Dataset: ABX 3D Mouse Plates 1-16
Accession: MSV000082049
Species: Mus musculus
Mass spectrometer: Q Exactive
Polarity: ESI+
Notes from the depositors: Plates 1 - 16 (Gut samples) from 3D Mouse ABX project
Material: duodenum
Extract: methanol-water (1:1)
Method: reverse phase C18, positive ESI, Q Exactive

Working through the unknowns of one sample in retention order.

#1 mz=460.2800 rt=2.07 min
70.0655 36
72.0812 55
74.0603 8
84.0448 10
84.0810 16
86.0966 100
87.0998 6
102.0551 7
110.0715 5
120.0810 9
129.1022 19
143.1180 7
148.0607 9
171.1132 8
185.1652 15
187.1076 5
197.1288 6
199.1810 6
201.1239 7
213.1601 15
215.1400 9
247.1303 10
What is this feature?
Tentative composition C21H44NNaO6P+. This spectrum alone may not be enough to confirm it.
Assigned peaks: 70.0655: C4H8N+; 72.0812: C4H10N+; 74.0603: C3H8NO+; 84.0448: C4H6NO+; 84.0810: C5H10N+; 86.0966: C5H12N+; 102.0551: C4H8NO2+; 120.0810: C8H10N+

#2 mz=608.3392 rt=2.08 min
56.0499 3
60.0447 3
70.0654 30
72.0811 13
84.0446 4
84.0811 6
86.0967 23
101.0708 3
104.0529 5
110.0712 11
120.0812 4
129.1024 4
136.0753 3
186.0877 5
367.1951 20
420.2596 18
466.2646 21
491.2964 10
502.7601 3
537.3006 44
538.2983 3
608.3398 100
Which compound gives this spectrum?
Tentative composition C26H47N7NaO8+.
Assigned peaks: 56.0499: C3H6N+; 60.0447: C2H6NO+; 70.0654: C4H8N+; 72.0811: C4H10N+; 84.0446: C4H6NO+; 84.0811: C5H10N+; 86.0967: C5H12N+; 101.0708: C4H9N2O+; 110.0712: C5H8N3+; 120.0812: C8H10N+; 136.0753: C8H10NO+; 186.0877: C7H12N3O3+; 537.3006: C23H42N6NaO7+ loss of C3H5NO; 608.3398: precursor

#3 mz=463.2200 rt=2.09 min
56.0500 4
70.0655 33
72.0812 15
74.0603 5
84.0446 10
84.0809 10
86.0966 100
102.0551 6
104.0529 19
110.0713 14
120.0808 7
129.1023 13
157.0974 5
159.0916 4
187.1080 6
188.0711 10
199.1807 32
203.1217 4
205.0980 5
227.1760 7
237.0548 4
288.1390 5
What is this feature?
Tentative composition C22H31N4O7+. Another ion of the same compound would help confirm this.
Assigned peaks: 56.0500: C3H6N+; 70.0655: C4H8N+; 72.0812: C4H10N+; 74.0603: C3H8NO+; 84.0446: C4H6NO+; 84.0809: C5H10N+; 86.0966: C5H12N+; 102.0551: C4H8NO2+; 110.0713: C5H8N3+; 120.0808: C8H10N+; 157.0974: C7H13N2O2+; 159.0916: C10H11N2+; 187.1080: C8H15N2O3+; 188.0711: C11H10NO2+; 199.1807: C11H23N2O+; 205.0980: C11H13N2O2+; 227.1760: C12H23N2O2+; 237.0548: C15H9O3+; 288.1390: C20H18NO+

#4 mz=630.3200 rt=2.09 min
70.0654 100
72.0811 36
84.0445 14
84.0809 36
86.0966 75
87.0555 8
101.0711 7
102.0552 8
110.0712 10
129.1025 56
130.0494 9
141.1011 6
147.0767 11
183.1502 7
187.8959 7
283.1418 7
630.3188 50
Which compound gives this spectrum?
Low-mass fragments fit 147.0767 C5H11N2O3+, 130.0494 C5H8NO3+, 110.0712 C5H8N3+, 102.0552 C4H8NO2+, 101.0711 C4H9N2O+, 87.0555 C3H7N2O+, 86.0966 C5H12N+, 84.0809 C5H10N+, 84.0445 C4H6NO+, 72.0811 C4H10N+, 70.0654 C4H8N+. Candidate ion formulas, none certain: C24H48N5O14+ 0.25. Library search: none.

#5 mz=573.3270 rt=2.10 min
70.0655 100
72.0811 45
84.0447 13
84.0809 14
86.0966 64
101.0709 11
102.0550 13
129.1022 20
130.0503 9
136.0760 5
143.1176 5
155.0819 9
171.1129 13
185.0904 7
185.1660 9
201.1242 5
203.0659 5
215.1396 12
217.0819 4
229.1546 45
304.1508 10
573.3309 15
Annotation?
Low-mass fragments fit 155.0819 C7H11N2O2+, 136.0760 C8H10NO+, 130.0503 C5H8NO3+, 102.0550 C4H8NO2+, 101.0709 C4H9N2O+, 86.0966 C5H12N+, 84.0809 C5H10N+, 84.0447 C4H6NO+, 72.0811 C4H10N+, 70.0655 C4H8N+. Formula: undetermined. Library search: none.

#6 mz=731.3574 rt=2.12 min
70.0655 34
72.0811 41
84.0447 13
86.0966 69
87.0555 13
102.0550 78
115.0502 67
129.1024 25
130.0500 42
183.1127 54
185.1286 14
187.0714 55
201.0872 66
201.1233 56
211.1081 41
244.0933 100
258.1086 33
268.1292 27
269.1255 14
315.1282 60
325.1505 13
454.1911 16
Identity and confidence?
Likely formula C30H50N8O13 ([M+H]+, ion C30H51N8O13+). Likely class: Polypeptides.
Assigned peaks: 70.0655: C4H8N+; 72.0811: C4H10N+; 84.0447: C4H6NO+; 86.0966: C5H12N+; 87.0555: C3H7N2O+; 102.0550: C4H8NO2+; 115.0502: C4H7N2O2+; 130.0500: C5H8NO3+; 183.1127: C9H15N2O2+; 185.1286: C9H17N2O2+; 187.0714: C7H11N2O4+; 201.0872: C8H13N2O4+; 201.1233: C9H17N2O3+; 211.1081: C10H15N2O3+; 258.1086: C10H16N3O5+; 268.1292: C12H18N3O4+; 315.1282: C11H23O10+

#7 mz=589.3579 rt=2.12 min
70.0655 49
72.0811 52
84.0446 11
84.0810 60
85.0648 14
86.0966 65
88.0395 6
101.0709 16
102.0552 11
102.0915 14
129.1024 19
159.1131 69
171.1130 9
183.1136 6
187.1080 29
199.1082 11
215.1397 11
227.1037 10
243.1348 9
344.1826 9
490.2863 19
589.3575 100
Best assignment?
Low-mass fragments fit 171.1130 C8H15N2O2+, 159.1131 C7H15N2O2+, 102.0915 C5H12NO+, 102.0552 C4H8NO2+, 101.0709 C4H9N2O+, 88.0395 C3H6NO2+, 86.0966 C5H12N+, 85.0648 C5H9O+, 84.0810 C5H10N+, 84.0446 C4H6NO+, 72.0811 C4H10N+, 70.0655 C4H8N+. Formula: undetermined. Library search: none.

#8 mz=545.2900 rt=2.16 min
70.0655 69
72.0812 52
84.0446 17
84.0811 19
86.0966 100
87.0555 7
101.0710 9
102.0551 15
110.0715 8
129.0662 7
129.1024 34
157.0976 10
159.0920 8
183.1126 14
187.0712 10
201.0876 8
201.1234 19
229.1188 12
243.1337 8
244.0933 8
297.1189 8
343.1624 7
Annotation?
Tentative composition C23H41N6O9+. This scan alone may not settle the call.
Assigned peaks: 70.0655: C4H8N+; 72.0812: C4H10N+; 84.0446: C4H6NO+; 84.0811: C5H10N+; 86.0966: C5H12N+; 87.0555: C3H7N2O+; 101.0710: C4H9N2O+; 102.0551: C4H8NO2+; 110.0715: C5H8N3+; 129.0662: C5H9N2O2+; 157.0976: C7H13N2O2+; 159.0920: C10H11N2+; 183.1126: C9H15N2O2+; 187.0712: C7H11N2O4+; 201.0876: C8H13N2O4+; 201.1234: C9H17N2O3+; 229.1188: C10H17N2O4+; 243.1337: C11H19N2O4+; 244.0933: C9H14N3O5+; 343.1624: C14H23N4O6+

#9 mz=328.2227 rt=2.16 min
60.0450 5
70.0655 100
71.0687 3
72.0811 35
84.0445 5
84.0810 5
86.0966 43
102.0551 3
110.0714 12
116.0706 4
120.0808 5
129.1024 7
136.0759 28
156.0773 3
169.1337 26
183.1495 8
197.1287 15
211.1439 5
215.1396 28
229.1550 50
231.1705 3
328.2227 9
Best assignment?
Likely formula C16H29N3O4 ([M+H]+, ion C16H30N3O4+).
Ranked candidates for C16H29N3O4 [M+H]+: Diprotin B, CC(C)CC(NC(=O)C1CCCN1C(=O)C(N)C(C)C)C(=O)O (18%); CCC(C)C(NC(=O)C1CCCN1C(=O)C(N)C(C)C)C(=O)O (13%); none of these (69%)
Assigned peaks: 60.0450: C2H6NO+; 70.0655: C4H8N+; 72.0811: C4H10N+; 84.0445: C4H6NO+; 84.0810: C5H10N+; 86.0966: C5H12N+; 110.0714: C5H8N3+; 116.0706: C5H10NO2+; 120.0808: C8H10N+; 136.0759: C8H10NO+; 169.1337: C9H17N2O+; 183.1495: C10H19N2O+; 197.1287: C10H17N2O2+; 211.1439: C11H19N2O2+; 215.1396: C10H19N2O3+; 229.1550: C11H21N2O3+ loss of C5H9NO; 328.2227: precursor

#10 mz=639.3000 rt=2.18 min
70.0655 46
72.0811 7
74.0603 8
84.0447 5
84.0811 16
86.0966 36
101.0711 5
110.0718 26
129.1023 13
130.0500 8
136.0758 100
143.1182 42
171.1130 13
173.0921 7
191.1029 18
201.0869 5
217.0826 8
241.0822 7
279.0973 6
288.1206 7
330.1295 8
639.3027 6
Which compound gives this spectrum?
Tentative composition C28H43N6O11+.
Assigned peaks: 70.0655: C4H8N+; 72.0811: C4H10N+; 74.0603: C3H8NO+; 84.0447: C4H6NO+; 84.0811: C5H10N+; 86.0966: C5H12N+; 101.0711: C4H9N2O+; 110.0718: C5H8N3+; 130.0500: C5H8NO3+; 136.0758: C8H10NO+; 143.1182: C7H15N2O+; 171.1130: C8H15N2O2+; 173.0921: C7H13N2O3+; 191.1029: C7H15N2O4+; 201.0869: C8H13N2O4+; 241.0822: C10H13N2O5+; 279.0973: C13H15N2O5+; 639.3027: precursor

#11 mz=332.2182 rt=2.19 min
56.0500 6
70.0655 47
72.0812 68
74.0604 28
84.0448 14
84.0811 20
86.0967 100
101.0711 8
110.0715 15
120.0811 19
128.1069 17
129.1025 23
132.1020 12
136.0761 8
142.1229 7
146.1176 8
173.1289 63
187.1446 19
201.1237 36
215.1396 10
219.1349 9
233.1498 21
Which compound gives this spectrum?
Likely formula C15H29N3O5 ([M+H]+, ion C15H30N3O5+).
Ranked candidates for C15H29N3O5 [M+H]+: Thr-Val-Leu, CC(C)CC(NC(=O)C(NC(=O)C(N)C(C)O)C(C)C)C(=O)O (20%); Thr-Val-Ile, CCC(C)C(NC(=O)C(NC(=O)C(N)C(C)O)C(C)C)C(=O)O (14%); none of these (66%)
Assigned peaks: 56.0500: C3H6N+; 70.0655: C4H8N+; 72.0812: C4H10N+; 74.0604: C3H8NO+; 84.0448: C4H6NO+; 84.0811: C5H10N+; 86.0967: C5H12N+; 101.0711: C4H9N2O+; 110.0715: C5H8N3+; 120.0811: C8H10N+; 128.1069: C7H14NO+; 132.1020: C6H14NO2+; 136.0761: C8H10NO+; 142.1229: C8H16NO+; 146.1176: C7H16NO2+; 173.1289: C8H17N2O2+; 187.1446: C9H19N2O2+; 201.1237: C9H17N2O3+; 215.1396: C10H19N2O3+; 219.1349: C9H19N2O4+; 233.1498: C10H21N2O4+ loss of C5H9NO

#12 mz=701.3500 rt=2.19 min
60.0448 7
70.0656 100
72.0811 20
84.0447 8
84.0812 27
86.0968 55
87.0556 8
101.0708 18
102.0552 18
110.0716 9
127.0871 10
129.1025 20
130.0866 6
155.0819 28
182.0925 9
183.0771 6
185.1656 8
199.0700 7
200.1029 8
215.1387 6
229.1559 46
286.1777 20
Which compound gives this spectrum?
Tentative composition C29H49N8O12+. Another ion of the same compound would help confirm this.
Assigned peaks: 60.0448: C2H6NO+; 70.0656: C4H8N+; 72.0811: C4H10N+; 84.0447: C4H6NO+; 84.0812: C5H10N+; 86.0968: C5H12N+; 87.0556: C3H7N2O+; 101.0708: C4H9N2O+; 102.0552: C4H8NO2+; 110.0716: C5H8N3+; 127.0871: C6H11N2O+; 130.0866: C6H12NO2+; 155.0819: C7H11N2O2+; 182.0925: C8H12N3O2+; 183.0771: C8H11N2O3+; 185.1656: C10H21N2O+; 200.1029: C8H14N3O3+; 215.1387: C10H19N2O3+; 229.1559: C11H21N2O3+

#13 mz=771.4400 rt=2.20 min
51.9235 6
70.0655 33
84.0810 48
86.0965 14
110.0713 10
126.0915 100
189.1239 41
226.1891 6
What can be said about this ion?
Low-mass fragments fit 126.0915 C7H12NO+, 110.0713 C5H8N3+, 86.0965 C5H12N+, 84.0810 C5H10N+, 70.0655 C4H8N+. Formula: undetermined. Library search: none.

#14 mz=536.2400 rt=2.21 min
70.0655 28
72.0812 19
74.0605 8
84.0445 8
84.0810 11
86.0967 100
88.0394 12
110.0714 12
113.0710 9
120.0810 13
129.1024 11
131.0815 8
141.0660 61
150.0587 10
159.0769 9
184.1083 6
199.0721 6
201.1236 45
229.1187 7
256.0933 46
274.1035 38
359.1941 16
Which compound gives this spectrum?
Likely formula C21H37N5O9S ([M+H]+, ion C21H38N5O9S+).
Ranked candidates for C21H37N5O9S [M+H]+: CCC(C)C(NC(=O)C(CC(=O)O)NC(=O)C(NC(=O)CN)C(C)O)C(=O)NC(CCSC)C(=O)O (in silico) (16%); none of these (84%)
Assigned peaks: 70.0655: C4H8N+; 72.0812: C4H10N+; 74.0605: C3H8NO+; 84.0445: C4H6NO+; 84.0810: C5H10N+; 86.0967: C5H12N+; 88.0394: C3H6NO2+; 110.0714: C5H8N3+; 113.0710: C5H9N2O+; 120.0810: C8H10N+; 131.0815: C5H11N2O2+; 141.0660: C6H9N2O2+; 150.0587: C5H12NO2S+; 159.0769: C6H11N2O3+; 184.1083: C8H14N3O2+; 199.0721: C8H11N2O4+; 201.1236: C9H17N2O3+; 229.1187: C10H17N2O4+; 256.0933: C10H14N3O5+; 274.1035: C10H16N3O6+

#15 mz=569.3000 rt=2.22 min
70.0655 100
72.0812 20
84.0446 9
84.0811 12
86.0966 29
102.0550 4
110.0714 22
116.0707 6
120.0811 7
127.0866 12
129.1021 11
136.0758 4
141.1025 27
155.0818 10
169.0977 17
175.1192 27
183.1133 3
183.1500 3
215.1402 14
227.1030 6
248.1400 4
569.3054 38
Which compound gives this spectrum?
Low-mass fragments fit 169.0977 C8H13N2O2+, 155.0818 C7H11N2O2+, 141.1025 C7H13N2O+, 127.0866 C6H11N2O+, 120.0811 C8H10N+, 116.0707 C5H10NO2+, 110.0714 C5H8N3+, 86.0966 C5H12N+, 84.0811 C5H10N+, 84.0446 C4H6NO+, 72.0812 C4H10N+, 70.0655 C4H8N+. Formula: undetermined. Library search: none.

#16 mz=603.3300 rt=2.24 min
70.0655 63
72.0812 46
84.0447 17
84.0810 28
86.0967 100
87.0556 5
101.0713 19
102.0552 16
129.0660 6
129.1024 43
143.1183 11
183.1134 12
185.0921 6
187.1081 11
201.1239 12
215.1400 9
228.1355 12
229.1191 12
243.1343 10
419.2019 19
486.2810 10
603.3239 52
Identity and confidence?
Low-mass fragments fit 143.1183 C7H15N2O+, 129.0660 C5H9N2O2+, 102.0552 C4H8NO2+, 101.0713 C4H9N2O+, 87.0556 C3H7N2O+, 86.0967 C5H12N+, 84.0810 C5H10N+, 84.0447 C4H6NO+, 72.0812 C4H10N+, 70.0655 C4H8N+. Formula: undetermined. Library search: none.

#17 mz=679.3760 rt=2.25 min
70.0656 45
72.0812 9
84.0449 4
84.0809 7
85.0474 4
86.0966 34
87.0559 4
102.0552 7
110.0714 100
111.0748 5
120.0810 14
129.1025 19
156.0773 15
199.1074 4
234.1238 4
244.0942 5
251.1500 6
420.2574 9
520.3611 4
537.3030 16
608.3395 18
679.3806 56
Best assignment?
Low-mass fragments fit 120.0810 C8H10N+, 110.0714 C5H8N3+, 102.0552 C4H8NO2+, 86.0966 C5H12N+, 84.0809 C5H10N+, 72.0812 C4H10N+, 70.0656 C4H8N+. Formula: undetermined. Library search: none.

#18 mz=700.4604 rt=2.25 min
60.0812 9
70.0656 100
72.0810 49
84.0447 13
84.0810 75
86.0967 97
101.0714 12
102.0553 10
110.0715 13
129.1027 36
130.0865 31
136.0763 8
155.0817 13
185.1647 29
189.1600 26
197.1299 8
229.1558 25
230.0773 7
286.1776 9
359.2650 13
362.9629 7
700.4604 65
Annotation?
Low-mass fragments fit 155.0817 C7H11N2O2+, 136.0763 C8H10NO+, 130.0865 C6H12NO2+, 110.0715 C5H8N3+, 102.0553 C4H8NO2+, 101.0714 C4H9N2O+, 86.0967 C5H12N+, 84.0810 C5H10N+, 84.0447 C4H6NO+, 72.0810 C4H10N+, 70.0656 C4H8N+, 60.0812 C3H10N+. Formula: undetermined. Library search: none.

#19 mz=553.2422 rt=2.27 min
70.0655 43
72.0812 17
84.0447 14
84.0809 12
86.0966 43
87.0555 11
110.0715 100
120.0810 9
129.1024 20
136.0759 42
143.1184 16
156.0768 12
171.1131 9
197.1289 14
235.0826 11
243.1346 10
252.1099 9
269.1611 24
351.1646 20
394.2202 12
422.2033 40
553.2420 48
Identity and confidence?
Likely formula C24H36N6O7S ([M+H]+, ion C24H37N6O7S+). This scan alone may not settle the call.
Ranked candidates for C24H36N6O7S [M+H]+: CSCCC(NC(=O)C(CCC(N)=O)NC(=O)C(CCC(N)=O)NC(=O)C(N)Cc1ccccc1)C(=O)O (in silico) (15%); none of these (85%)
Assigned peaks: 70.0655: C4H8N+; 72.0812: C4H10N+; 84.0447: C4H6NO+; 84.0809: C5H10N+; 86.0966: C5H12N+; 87.0555: C3H7N2O+; 110.0715: C5H8N3+; 120.0810: C8H10N+; 136.0759: C8H10NO+; 143.1184: C7H15N2O+; 156.0768: C6H10N3O2+; 171.1131: C8H15N2O2+; 197.1289: C10H17N2O2+; 252.1099: C10H14N5O3+; 553.2420: precursor

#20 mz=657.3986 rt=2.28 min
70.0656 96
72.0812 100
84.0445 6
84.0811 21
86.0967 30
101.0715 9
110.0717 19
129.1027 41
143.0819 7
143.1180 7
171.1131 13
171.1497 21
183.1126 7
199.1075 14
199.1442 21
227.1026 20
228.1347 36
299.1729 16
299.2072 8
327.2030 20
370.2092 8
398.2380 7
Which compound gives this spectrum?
Low-mass fragments fit 171.1497 C9H19N2O+, 171.1131 C8H15N2O2+, 143.1180 C7H15N2O+, 143.0819 C6H11N2O2+, 101.0715 C4H9N2O+, 86.0967 C5H12N+, 84.0811 C5H10N+, 84.0445 C4H6NO+, 72.0812 C4H10N+, 70.0656 C4H8N+. Formula: undetermined. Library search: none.

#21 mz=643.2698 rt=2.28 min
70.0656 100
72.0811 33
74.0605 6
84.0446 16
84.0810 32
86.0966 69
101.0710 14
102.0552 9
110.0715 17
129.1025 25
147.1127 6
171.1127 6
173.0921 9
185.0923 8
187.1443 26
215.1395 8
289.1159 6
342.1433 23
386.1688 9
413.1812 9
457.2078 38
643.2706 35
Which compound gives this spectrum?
Likely formula C28H40N6O10 ([M+Na]+, ion C28H40N6NaO10+). Another ion of the same compound would help confirm this.
Assigned peaks: 70.0656: C4H8N+; 72.0811: C4H10N+; 74.0605: C3H8NO+; 84.0446: C4H6NO+; 84.0810: C5H10N+; 86.0966: C5H12N+; 101.0710: C4H9N2O+; 102.0552: C4H8NO2+; 110.0715: C5H8N3+; 147.1127: C6H15N2O2+; 171.1127: C8H15N2O2+; 173.0921: C7H13N2O3+; 185.0923: C8H13N2O3+; 187.1443: C9H19N2O2+; 215.1395: C10H19N2O3+; 342.1433: C16H21N3NaO4+; 643.2706: precursor

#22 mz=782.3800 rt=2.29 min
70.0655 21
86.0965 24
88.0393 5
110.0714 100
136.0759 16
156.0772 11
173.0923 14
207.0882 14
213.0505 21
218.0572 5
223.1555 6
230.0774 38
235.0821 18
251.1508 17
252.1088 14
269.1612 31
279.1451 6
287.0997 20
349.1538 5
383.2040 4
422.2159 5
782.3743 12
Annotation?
Likely formula C32H51N11O12 ([M+H]+, ion C32H52N11O12+).
Assigned peaks: 70.0655: C4H8N+; 86.0965: C5H12N+; 88.0393: C3H6NO2+; 110.0714: C5H8N3+; 136.0759: C8H10NO+; 156.0772: C6H10N3O2+; 173.0923: C7H13N2O3+; 207.0882: C9H11N4O2+; 213.0505: C8H9N2O5+; 218.0572: C10H8N3O3+; 223.1555: C11H19N4O+; 230.0774: C8H12N3O5+; 251.1508: C12H19N4O2+; 269.1612: C12H21N4O3+; 782.3743: precursor
